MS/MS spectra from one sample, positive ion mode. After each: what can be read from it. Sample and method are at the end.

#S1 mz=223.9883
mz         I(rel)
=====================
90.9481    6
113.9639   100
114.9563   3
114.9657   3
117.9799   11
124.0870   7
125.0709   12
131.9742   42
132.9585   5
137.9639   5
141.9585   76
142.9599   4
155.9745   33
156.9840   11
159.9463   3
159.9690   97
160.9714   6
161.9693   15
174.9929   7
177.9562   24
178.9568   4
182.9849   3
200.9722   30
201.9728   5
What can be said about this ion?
Reads as inorganic or metal-containing ion. Confidence 0.80. RT = 7.9 min

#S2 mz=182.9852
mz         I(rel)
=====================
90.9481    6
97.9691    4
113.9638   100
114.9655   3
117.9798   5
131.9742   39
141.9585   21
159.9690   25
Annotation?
Reads as inorganic or metal-containing ion. Confidence 0.80. RT = 7.9 min

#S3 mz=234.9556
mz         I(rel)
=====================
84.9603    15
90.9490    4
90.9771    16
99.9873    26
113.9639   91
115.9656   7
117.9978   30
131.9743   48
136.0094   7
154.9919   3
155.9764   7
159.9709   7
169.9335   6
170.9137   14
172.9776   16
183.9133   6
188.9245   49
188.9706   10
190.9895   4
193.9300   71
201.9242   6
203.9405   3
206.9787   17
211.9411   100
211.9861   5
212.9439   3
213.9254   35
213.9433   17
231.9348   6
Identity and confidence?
Reads as inorganic or metal-containing ion. Confidence 0.80. RT = 7.9 min

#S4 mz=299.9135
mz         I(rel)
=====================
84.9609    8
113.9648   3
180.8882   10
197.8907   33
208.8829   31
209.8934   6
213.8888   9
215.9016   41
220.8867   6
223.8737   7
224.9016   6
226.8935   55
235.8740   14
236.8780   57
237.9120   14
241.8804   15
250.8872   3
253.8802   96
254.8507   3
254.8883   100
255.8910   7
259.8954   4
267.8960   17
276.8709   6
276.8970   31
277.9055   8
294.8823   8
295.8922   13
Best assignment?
Reads as inorganic or metal-containing ion. Confidence 0.80. RT = 7.9 min

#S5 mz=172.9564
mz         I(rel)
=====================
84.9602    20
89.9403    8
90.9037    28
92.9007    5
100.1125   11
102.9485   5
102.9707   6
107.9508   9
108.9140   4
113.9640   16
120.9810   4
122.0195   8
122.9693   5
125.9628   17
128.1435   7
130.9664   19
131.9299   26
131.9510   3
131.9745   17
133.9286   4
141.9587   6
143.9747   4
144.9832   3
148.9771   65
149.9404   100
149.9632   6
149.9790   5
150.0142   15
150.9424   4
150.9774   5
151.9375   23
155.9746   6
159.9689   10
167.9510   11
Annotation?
Reads as inorganic or metal-containing ion. Confidence 0.80. RT = 7.9 min

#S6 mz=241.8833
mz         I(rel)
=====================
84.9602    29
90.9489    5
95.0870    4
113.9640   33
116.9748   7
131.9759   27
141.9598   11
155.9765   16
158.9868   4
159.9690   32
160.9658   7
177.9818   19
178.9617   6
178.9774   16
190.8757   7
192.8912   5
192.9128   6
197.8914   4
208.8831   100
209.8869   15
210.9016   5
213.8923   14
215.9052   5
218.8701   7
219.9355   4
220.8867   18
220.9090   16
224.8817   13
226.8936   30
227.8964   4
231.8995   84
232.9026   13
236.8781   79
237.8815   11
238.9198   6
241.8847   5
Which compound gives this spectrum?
Reads as inorganic or metal-containing ion. Confidence 0.80. RT = 7.9 min

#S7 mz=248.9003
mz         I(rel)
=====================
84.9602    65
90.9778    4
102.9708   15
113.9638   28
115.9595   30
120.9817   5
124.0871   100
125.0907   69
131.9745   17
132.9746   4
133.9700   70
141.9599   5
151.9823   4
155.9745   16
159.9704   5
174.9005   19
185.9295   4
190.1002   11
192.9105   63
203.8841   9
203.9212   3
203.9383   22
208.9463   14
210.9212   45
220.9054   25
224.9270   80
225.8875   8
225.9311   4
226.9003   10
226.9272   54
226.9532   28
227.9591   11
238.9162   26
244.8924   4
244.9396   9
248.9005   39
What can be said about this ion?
Reads as inorganic or metal-containing ion. Confidence 0.80. RT = 7.9 min

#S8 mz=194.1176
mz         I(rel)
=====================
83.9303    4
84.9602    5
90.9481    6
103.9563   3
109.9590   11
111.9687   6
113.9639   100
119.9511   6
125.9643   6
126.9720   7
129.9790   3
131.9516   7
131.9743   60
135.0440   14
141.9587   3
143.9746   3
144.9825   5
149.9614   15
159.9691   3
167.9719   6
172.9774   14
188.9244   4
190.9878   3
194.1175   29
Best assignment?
Best ion formula, uncertain: C11H16NO2+. Some main peaks are unassigned, so the spectrum may be mixed. RT = 7.9 min

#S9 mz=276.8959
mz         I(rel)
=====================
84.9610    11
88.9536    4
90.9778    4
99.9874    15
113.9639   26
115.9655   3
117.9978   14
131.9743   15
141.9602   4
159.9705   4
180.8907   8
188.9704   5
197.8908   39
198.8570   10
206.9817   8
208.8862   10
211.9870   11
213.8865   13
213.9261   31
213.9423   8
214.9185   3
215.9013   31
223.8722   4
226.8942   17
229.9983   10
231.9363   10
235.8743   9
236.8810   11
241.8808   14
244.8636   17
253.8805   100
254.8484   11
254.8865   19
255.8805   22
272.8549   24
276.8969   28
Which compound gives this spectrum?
Reads as inorganic or metal-containing ion. Confidence 0.80. RT = 7.9 min

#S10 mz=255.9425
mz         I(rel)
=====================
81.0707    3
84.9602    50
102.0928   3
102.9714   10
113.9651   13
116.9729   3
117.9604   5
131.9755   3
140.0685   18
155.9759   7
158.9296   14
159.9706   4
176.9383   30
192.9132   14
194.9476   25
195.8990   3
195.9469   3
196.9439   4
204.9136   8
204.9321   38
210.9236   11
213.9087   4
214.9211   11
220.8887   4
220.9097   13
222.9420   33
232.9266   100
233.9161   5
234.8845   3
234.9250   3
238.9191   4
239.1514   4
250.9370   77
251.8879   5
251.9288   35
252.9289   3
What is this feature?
Reads as inorganic or metal-containing ion. Confidence 0.80. RT = 7.9 min

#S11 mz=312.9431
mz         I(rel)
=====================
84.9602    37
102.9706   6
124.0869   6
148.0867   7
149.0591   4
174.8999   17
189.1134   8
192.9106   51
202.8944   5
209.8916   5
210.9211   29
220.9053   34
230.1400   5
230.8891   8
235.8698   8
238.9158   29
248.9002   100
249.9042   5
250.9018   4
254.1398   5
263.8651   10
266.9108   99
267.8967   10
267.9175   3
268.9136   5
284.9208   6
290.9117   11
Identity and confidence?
Reads as inorganic or metal-containing ion. Confidence 0.80. RT = 7.9 min

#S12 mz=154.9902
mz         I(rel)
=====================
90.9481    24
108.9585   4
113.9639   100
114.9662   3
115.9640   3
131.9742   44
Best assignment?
Reads as inorganic or metal-containing ion. Confidence 0.80. RT = 7.9 min

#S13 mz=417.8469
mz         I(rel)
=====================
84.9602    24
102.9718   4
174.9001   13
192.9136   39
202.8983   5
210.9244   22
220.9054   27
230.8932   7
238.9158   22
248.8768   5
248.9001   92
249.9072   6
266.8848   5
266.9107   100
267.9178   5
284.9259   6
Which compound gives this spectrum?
Reads as inorganic or metal-containing ion. Confidence 0.80. RT = 7.9 min

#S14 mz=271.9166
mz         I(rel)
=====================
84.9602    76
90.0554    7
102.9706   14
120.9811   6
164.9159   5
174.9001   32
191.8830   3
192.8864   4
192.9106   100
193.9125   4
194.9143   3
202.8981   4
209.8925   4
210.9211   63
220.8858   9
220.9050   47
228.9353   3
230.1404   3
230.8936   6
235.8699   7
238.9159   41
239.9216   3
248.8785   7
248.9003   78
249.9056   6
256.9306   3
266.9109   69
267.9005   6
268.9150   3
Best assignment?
Reads as inorganic or metal-containing ion. Confidence 0.80. RT = 7.9 min

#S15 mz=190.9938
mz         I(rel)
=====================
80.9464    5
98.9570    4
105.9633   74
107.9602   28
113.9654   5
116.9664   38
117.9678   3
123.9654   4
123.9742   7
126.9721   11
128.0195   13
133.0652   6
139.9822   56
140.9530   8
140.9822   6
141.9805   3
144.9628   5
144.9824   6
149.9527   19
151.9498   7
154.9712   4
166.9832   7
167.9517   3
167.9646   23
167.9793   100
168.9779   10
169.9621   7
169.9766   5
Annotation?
Reads as inorganic or metal-containing ion. Confidence 0.80. RT = 8.0 min

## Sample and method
Listed for the study as a whole: Homo sapiens, environmental samples
MS platform: Orbitrap (Q-Exactive)
Preparation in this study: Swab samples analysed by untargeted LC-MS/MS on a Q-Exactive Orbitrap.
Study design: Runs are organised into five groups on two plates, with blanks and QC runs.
Material: swab
